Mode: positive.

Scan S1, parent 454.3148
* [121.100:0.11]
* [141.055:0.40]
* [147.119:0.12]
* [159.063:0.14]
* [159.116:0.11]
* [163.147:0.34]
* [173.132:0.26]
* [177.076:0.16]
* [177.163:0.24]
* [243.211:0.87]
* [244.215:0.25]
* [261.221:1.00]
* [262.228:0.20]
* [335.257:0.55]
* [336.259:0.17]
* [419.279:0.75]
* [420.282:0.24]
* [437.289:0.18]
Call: Mass differences fit NH3 to 437.289, H2O + NH3 to 419.279. By mass alone: 173.132 C13H17+, 159.116 C12H15+. Formula: undetermined. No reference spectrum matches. Observed at 7.3 min.

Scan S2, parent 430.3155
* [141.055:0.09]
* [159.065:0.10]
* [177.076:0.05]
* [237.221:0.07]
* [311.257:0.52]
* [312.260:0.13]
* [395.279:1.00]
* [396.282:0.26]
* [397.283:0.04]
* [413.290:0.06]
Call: Tentative composition C23H44NO6+. This ion alone may not settle the call. Observed at 7.5 min.
Assigned peaks: 141.055 = C7H9O3+ | 159.065 = C7H11O4+ | 177.076 = C7H13O5+ | 237.221 = C16H29O+ (C7H15NO5 lost) | 311.257 = C19H35O3+ (C4H9NO3 lost) | 395.279 = C23H39O5+ (H2O + NH3 lost) | 413.290 = C23H41O6+ (NH3 lost)

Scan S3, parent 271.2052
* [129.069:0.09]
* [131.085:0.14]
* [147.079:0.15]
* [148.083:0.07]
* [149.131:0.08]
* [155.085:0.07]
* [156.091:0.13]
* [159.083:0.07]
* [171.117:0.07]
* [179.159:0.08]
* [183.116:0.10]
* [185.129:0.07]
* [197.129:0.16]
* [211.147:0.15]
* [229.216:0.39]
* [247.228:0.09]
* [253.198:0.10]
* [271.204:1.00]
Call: Tentative composition C19H27O+. Observed at 7.5 min.

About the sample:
Organism or sample type: Cyanobacteria
Acquired on: maXis
Study: Cyanobacteria Plate 32 33 34
